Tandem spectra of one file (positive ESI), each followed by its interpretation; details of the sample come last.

Scan(spectrum=1, prec_mz=304.2486, precursor_charge="1+", mass=[69.0707, 71.0499, 82.9456, 89.0604, 90.9773, 91.0548, 97.0069, 101.9361, 111.1173, 113.0602, 128.0918, 199.1698, 203.1282, 286.9585], int=[223, 22, 83, 24, 55, 34, 61, 23, 999, 30, 22, 70, 29, 22], ion=["C5H9+", "", "", "", "", "", "", "", "C8H15+", "", "", "C12H23O2+", "", ""])
Call: [M+NH4]+ of C16H30O4, probably 2,2,4-Trimethyl-1,3-pentadienol diisobutyrate, CC(C)C(=O)OCC(C)(C)C(OC(=O)C(C)C)C(C)C. Likely class: Carboxylic acids and derivatives. tR 799 s. Collision energy 27.5.
Structure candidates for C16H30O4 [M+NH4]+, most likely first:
- 2,2,4-Trimethyl-1,3-pentadienol diisobutyrate, CC(C)C(=O)OCC(C)(C)C(OC(=O)C(C)C)C(C)C: 0.87
- (3-butanoyloxy-2,2,4-trimethylpentyl) butanoate, CCCC(=O)OCC(C)(C)C(OC(=O)CCC)C(C)C: 0.04
- none of these: 0.09

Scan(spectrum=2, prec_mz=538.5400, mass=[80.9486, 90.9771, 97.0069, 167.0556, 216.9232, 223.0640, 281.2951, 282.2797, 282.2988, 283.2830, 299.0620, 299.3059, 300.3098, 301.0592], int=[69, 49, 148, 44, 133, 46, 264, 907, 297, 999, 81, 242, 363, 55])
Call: Ion formula C34H69N2O2+; adduct and structure open. What was isolated is the M+1 isotope of that ion. tR 799 s. Collision energy 27.5.

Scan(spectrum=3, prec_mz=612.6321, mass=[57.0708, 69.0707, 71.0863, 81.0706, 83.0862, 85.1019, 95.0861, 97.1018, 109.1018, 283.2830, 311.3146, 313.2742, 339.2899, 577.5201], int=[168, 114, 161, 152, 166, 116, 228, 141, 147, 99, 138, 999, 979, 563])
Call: By mass alone: 109.1018 C8H13+, 97.1018 C7H13+, 95.0861 C7H11+, 85.1019 C6H13+, 83.0862 C6H11+, 81.0706 C6H9+, 71.0863 C5H11+, 69.0707 C5H9+, 57.0708 C4H9+. The spectrum may be mixed. tR 799 s. Collision energy 27.5.

Scan(spectrum=4, prec_mz=565.5677, precursor_charge="1+", mass=[61.0768, 281.2957, 282.2797, 299.3062, 309.3269, 310.3110, 327.3375, 565.5683], int=[16, 294, 999, 301, 279, 987, 288, 26], ion=["", "C18H37N2+", "C18H36NO+", "C18H39N2O+", "C20H41N2+", "C20H40NO+", "C20H43N2O+", "precursor"])
Call: Likely N-[2-(hexadecanoylamino)ethyl]octadecanamide, CCCCCCCCCCCCCCCCCC(=O)NCCNC(=O)CCCCCCCCCCCCCCC or a close isomer (C36H72N2O2, [M+H]+). tR 800 s. Collision energy 27.5.
Structure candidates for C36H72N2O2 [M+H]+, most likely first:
- N-[2-(hexadecanoylamino)ethyl]octadecanamide, CCCCCCCCCCCCCCCCCC(=O)NCCNC(=O)CCCCCCCCCCCCCCC: 0.73
- none of these: 0.27

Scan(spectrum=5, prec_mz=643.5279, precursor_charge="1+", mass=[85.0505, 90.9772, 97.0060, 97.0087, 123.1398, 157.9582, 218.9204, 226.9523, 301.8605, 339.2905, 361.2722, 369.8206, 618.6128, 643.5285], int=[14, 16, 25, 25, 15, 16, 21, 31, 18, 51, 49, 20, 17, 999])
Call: Ion formula C39H72NaO5+; adduct and structure open. This ion alone may not settle the call. tR 801 s. Collision energy 27.5.

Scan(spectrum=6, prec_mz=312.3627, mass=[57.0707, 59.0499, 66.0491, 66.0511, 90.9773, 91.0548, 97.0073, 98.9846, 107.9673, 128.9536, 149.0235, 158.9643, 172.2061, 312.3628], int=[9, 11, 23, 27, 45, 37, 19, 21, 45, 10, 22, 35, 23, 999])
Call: Best ion formula, uncertain: C21H46N+. The call may need more than this one scan. tR 801 s. Collision energy 27.5.

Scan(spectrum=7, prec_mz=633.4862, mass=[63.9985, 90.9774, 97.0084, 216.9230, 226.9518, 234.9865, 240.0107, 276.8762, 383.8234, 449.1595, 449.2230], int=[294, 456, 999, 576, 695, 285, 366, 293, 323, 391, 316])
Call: Ion formula C37H70KO5+; adduct and structure open. This ion alone may not settle the call. Much of the strong signal is not assigned to this ion. tR 802 s. Collision energy 27.5.

Scan(spectrum=8, prec_mz=438.3796, mass=[57.0706, 80.9486, 89.0604, 90.9772, 97.0077, 98.9195, 107.9674, 133.0863, 149.1175, 158.9647, 177.1124, 195.1227, 216.9230, 239.1493], int=[50, 174, 999, 113, 83, 99, 43, 834, 161, 85, 150, 61, 94, 473], ion=["C4H9+", "", "", "", "", "", "", "", "C7H17O3+", "", "", "C8H19O5+", "", "C10H23O6+"])
Call: Ion C23H52NO6+, likely [M+NH4]+ of C23H48O6; structure open. Likely class: Organooxygen compounds. tR 802 s. Collision energy 27.5.
Structure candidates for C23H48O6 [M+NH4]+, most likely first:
- 2-[2-[2-[2-(2-tridecoxyethoxy)ethoxy]ethoxy]ethoxy]ethanol, CCCCCCCCCCCCCOCCOCCOCCOCCOCCO: 0.30
- CCCCCCCCCCCC(C)OCCOCCOCCOCCOCCO (in silico): 0.07
- none of these: 0.63

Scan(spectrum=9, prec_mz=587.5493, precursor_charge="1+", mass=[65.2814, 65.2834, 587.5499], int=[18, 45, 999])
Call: Ion formula C36H72N2NaO2+; adduct and structure open. This ion alone may not settle the call. tR 803 s. Collision energy 27.5.

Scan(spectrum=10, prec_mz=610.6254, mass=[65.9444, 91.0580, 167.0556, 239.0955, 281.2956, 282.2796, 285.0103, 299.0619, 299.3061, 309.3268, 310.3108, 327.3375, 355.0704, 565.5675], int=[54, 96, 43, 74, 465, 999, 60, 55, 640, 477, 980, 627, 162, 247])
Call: Formula candidates: C38H80N3O2+ (score 0.64, explains 71%). If right, neutral C38H79N3O2, [M+H]+. If C38H80N3O2+: assigned ions: 565.5675 C36H73N2O2+, 327.3375 C20H43N2O+, 310.3108 C20H40NO+, 309.3268 C20H41N2+, 299.3061 C18H39N2O+, 282.2796 C18H36NO+, 281.2956 C18H37N2+. tR 803 s. Collision energy 27.5.

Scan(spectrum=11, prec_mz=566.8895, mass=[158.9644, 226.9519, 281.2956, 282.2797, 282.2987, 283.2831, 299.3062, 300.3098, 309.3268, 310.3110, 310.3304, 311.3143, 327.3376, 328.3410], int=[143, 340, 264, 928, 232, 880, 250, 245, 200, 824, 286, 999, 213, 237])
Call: Reads as salt cluster ion (C8O8F12Na5+). This scan alone may not settle the call. The spectrum may be mixed. tR 805 s. Collision energy 27.5.

Scan(spectrum=12, prec_mz=813.6585, precursor_charge="1+", mass=[81.0707, 83.0863, 95.0862, 97.0062, 97.1018, 121.1017, 283.2284, 295.2246, 311.2590, 519.4423, 541.4241, 559.4344, 587.4657, 813.6589], int=[17, 20, 21, 35, 22, 20, 20, 93, 26, 64, 65, 222, 150, 999], ion=["C6H9+", "C6H11+", "C7H11+", "", "C7H13+", "C9H13+", "C17H31O3+", "C16H32NaO3+", "C19H35O3+", "", "C33H58NaO4+", "C33H60NaO5+", "C35H64NaO5+", "precursor"])
Call: Best ion formula, uncertain: C49H90NaO7+. tR 806 s. Collision energy 27.5.

Scan(spectrum=13, prec_mz=808.7033, precursor_charge="1+", mass=[81.0706, 83.0862, 95.0861, 97.1018, 109.1017, 121.1015, 123.1172, 135.1172, 209.1902, 216.9230, 226.9520, 237.2214, 519.4422, 547.4738], int=[124, 107, 110, 98, 110, 122, 82, 127, 81, 104, 74, 123, 999, 363], ion=["C6H9+", "C6H11+", "C7H11+", "C7H13+", "C8H13+", "C9H13+", "C9H15+", "C10H15+", "C14H25O+", "", "", "C16H29O+", "C33H59O4+", "C35H63O4+"])
Call: Best ion formula, uncertain: C49H94NO7+. tR 806 s. Collision energy 27.5.

Scan(spectrum=14, prec_mz=529.4626, precursor_charge="1+", mass=[57.0708, 71.0863, 85.1018, 89.0605, 97.0083, 147.0444, 165.0550, 203.1070, 221.1177, 225.1125, 259.1698, 400.1901, 407.1274, 487.4530], int=[151, 48, 46, 25, 34, 187, 999, 202, 590, 25, 405, 22, 25, 40], ion=["C4H9+", "C5H11+", "C6H13+", "", "", "C9H7O2+", "C9H9O3+", "C13H15O2+", "C13H17O3+", "", "C17H23O2+", "", "", ""])
Call: [M+H]+ of C35H60O3; a weak lead is CCCCCCCCCCCCCCCCCCOC(=O)C=Cc1cc(C(C)(C)C)c(O)c(C(C)(C)C)c1 or something close to it. Likely class: Fatty Acyls. tR 806 s. Collision energy 27.5.
Structure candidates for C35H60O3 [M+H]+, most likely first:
- CCCCCCCCCCCCCCCCCCOC(=O)C=Cc1cc(C(C)(C)C)c(O)c(C(C)(C)C)c1: 0.69
- none of these: 0.31

Scan(spectrum=15, prec_mz=771.6117, precursor_charge="1+", mass=[71.0862, 90.9773, 95.0861, 97.0073, 195.1001, 223.1310, 226.9516, 489.3567, 493.3900, 515.3715, 517.3875, 549.4893, 571.4694, 771.6120], int=[23, 26, 32, 51, 31, 197, 80, 47, 46, 293, 167, 67, 81, 999], ion=["C5H11+", "", "C7H11+", "", "C9H16NaO3+", "C11H20NaO3+", "", "C28H50NaO5+", "", "C30H52NaO5+", "C30H54NaO5+", "", "", "precursor"])
Call: Best ion formula, uncertain: C46H84NaO7+. tR 808 s. Collision energy 27.5.

Scan(spectrum=16, prec_mz=617.5122, precursor_charge="1+", mass=[97.0053, 97.0087, 105.0705, 128.1705, 226.9525, 310.3611, 313.2750, 335.2553, 339.2896, 361.2725, 487.3232, 492.4085, 528.3564, 617.5129], int=[10, 25, 11, 6, 9, 7, 33, 6, 45, 23, 6, 6, 6, 999], ion=["", "", "C8H9+", "", "", "", "C19H37O3+", "", "", "C21H38NaO3+", "", "", "", "precursor"])
Call: Best ion formula, uncertain: C37H70NaO5+. tR 808 s. Collision energy 27.5.

Scan(spectrum=17, prec_mz=313.1438, precursor_charge="1+", mass=[57.0708, 59.0500, 66.0340, 71.0863, 91.0549, 97.0077, 149.0236, 159.0209, 167.0343, 191.0708, 209.0813, 215.0835, 219.0786, 275.1410], int=[46, 42, 55, 17, 999, 16, 324, 134, 12, 53, 64, 106, 25, 55], ion=["C4H9+", "C3H7O+", "", "", "C7H7+", "", "C8H5O3+", "", "", "C11H11O3+", "C11H13O4+", "", "", ""])
Call: Likely Benzyl butyl phthalate, CCCCOC(=O)c1ccccc1C(=O)OCc1ccccc1 or a close isomer (C19H20O4, [M+H]+). tR 808 s. Collision energy 27.5.
Structure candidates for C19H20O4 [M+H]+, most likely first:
- Benzyl butyl phthalate, CCCCOC(=O)c1ccccc1C(=O)OCc1ccccc1: 0.83
- none of these: 0.17

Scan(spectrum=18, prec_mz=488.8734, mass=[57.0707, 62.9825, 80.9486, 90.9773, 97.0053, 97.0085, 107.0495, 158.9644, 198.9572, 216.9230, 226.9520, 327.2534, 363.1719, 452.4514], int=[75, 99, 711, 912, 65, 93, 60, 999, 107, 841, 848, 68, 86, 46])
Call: Reads as inorganic or metal-containing ion. tR 809 s. Collision energy 27.5.

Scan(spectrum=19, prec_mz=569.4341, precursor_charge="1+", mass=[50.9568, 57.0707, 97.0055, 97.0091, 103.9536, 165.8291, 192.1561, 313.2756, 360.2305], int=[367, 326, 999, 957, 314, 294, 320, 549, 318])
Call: Ion formula C35H62KO3+; adduct and structure open. This ion alone may not settle the call. Much of the strong signal is not assigned to this ion. tR 811 s. Collision energy 27.5.

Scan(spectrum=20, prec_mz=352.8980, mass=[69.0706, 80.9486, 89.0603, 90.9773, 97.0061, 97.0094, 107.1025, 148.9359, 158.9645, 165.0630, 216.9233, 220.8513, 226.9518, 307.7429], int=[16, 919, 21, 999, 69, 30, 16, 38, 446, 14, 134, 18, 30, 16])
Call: Reads as inorganic or metal-containing ion. tR 812 s. Collision energy 27.5.

Scan(spectrum=21, prec_mz=452.3228, precursor_charge="1+", mass=[89.0604, 97.0079, 133.0864, 145.1226, 149.1176, 155.0706, 157.0863, 163.1332, 173.0813, 177.1129, 217.1076, 239.1494, 255.1599, 317.1966], int=[981, 137, 408, 692, 144, 588, 155, 999, 136, 130, 320, 269, 154, 344], ion=["C4H9O2+", "", "C6H13O3+", "C8H17O2+ (piece *CCOCCOCCCC)", "C7H17O3+", "C8H11O3+", "C8H13O3+", "C8H19O3+ (piece *OCCOCCOCCCC)", "C8H13O4+", "C8H17O4+", "C10H17O5+", "C10H23O6+", "", ""])
Call: [M+NH4]+ of C22H42O8, probably Bis[2-(2-butoxyethoxy)ethyl] hexandioate, CCCCOCCOCCOC(=O)CCCCC(=O)OCCOCCOCCCC. tR 812 s. Collision energy 27.5.
Structure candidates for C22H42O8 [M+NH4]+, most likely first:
- Bis[2-(2-butoxyethoxy)ethyl] hexandioate, CCCCOCCOCCOC(=O)CCCCC(=O)OCCOCCOCCCC: 0.72
- none of these: 0.28

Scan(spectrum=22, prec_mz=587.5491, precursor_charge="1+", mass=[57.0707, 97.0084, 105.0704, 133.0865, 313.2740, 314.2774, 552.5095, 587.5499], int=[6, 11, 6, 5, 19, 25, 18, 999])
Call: Ion formula C36H72N2NaO2+; adduct and structure open. This ion alone may not settle the call. tR 814 s. Collision energy 27.5.

Scan(spectrum=23, prec_mz=436.3429, mass=[57.0708, 71.0863, 89.0604, 96.9223, 97.0064, 128.9539, 149.0236, 164.9209, 167.0341, 191.0706, 209.0810, 232.8974, 232.9081, 300.8955], int=[174, 398, 45, 139, 162, 60, 999, 175, 289, 180, 158, 50, 342, 52], ion=["C4H9+", "C5H11+", "", "", "", "", "C8H5O3+", "", "C8H7O4+", "C11H11O3+", "C11H13O4+", "", "", ""])
Call: [M+NH4]+ of C26H42O4; a weak lead is Diisononyl phthalate, CC(C)CCCCCCOC(=O)c1ccccc1C(=O)OCCCCCCC(C)C or something close to it. Likely class: Benzene and substituted derivatives. tR 814 s. Collision energy 27.5.
Structure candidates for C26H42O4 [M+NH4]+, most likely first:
- Diisononyl phthalate, CC(C)CCCCCCOC(=O)c1ccccc1C(=O)OCCCCCCC(C)C: 0.26
- 3-O-pentadecyl 1-O-propyl benzene-1,3-dicarboxylate, CCCCCCCCCCCCCCCOC(=O)c1cccc(C(=O)OCCC)c1: 0.03
- Dinonyl phthalate, CCCCCCCCCOC(=O)c1ccccc1C(=O)OCCCCCCCCC: 0.03
- Octyl decyl phthalate, CCCCCCCCCCOC(=O)c1ccccc1C(=O)OCCCCCCCC: 0.03
- none of these: 0.65

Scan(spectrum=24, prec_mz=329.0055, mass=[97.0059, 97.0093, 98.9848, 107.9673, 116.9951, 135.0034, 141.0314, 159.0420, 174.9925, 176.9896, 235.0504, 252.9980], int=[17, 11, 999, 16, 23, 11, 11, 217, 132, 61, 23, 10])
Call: Best ion formula, uncertain: C9H19Cl3O4P+. What was isolated is the M+2 isotope of that ion. tR 815 s. Collision energy 27.5.

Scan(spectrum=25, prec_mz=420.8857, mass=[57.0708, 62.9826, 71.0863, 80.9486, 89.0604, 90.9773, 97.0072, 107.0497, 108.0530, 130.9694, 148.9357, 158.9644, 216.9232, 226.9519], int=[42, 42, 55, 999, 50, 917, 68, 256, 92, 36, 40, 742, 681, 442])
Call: Reads as inorganic or metal-containing ion. tR 815 s. Collision energy 27.5.

Scan(spectrum=26, prec_mz=324.2173, precursor_charge="1+", mass=[57.0707, 59.0500, 62.9826, 80.9485, 87.0448, 89.0603, 97.0078, 101.0603, 115.0759, 120.0036, 145.1227, 149.0237, 191.0709, 209.0813], int=[316, 208, 155, 146, 169, 356, 473, 420, 154, 223, 144, 999, 190, 144], ion=["C4H9+", "C3H7O+", "", "", "C4H7O2+", "", "", "C5H9O2+", "C6H11O2+", "", "C8H17O2+", "C8H5O3+", "", "C11H13O4+"])
Call: [M+NH4]+ of C18H26O4; a weak lead is Dipentyl phthalate, CCCCCOC(=O)c1ccccc1C(=O)OCCCCC or something close to it. tR 816 s. Collision energy 27.5.

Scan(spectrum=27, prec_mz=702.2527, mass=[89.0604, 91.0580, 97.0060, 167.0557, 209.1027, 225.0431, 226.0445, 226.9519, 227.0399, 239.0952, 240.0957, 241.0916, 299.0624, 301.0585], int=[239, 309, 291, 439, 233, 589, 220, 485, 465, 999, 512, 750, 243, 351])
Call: By mass alone: 89.0604 C4H9O2+. Often a marker: 89.0604 (polyethylene glycol unit); isomers are possible. The spectrum may be mixed. tR 817 s. Collision energy 27.5.

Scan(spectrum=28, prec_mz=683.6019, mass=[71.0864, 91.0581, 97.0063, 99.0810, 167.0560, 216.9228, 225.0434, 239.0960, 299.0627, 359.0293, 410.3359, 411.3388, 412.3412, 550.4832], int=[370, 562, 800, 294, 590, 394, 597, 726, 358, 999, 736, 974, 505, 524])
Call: Reads as siloxane background ion. This scan alone may not settle the call. tR 818 s. Collision energy 27.5.

Scan(spectrum=29, prec_mz=685.5388, precursor_charge="1+", mass=[71.0863, 81.0706, 83.0863, 95.0862, 97.1017, 99.0810, 121.1017, 135.1170, 237.2217, 409.3321, 431.3141, 547.4733, 569.4555, 685.5388], int=[63, 43, 36, 43, 36, 89, 41, 39, 55, 346, 312, 171, 161, 999], ion=["C5H11+", "C6H9+", "C6H11+", "C7H11+", "C7H13+", "C6H11O+", "C9H13+", "C10H15+", "C16H29O+", "", "C25H44NaO4+", "", "C35H62NaO4+", "precursor"])
Call: Best ion formula, uncertain: C41H74NaO6+. tR 819 s. Collision energy 27.5.

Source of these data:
Species: Homo sapiens
Mass spectrometer: Thermo Q Exactive Orbitrap
Strain: TERT-hWA
Time: day 12
Method: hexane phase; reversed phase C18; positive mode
Treatment: adipogenic differentiation cocktail
Extract: hexane phase
Material: Adipocyte spheroids
Title: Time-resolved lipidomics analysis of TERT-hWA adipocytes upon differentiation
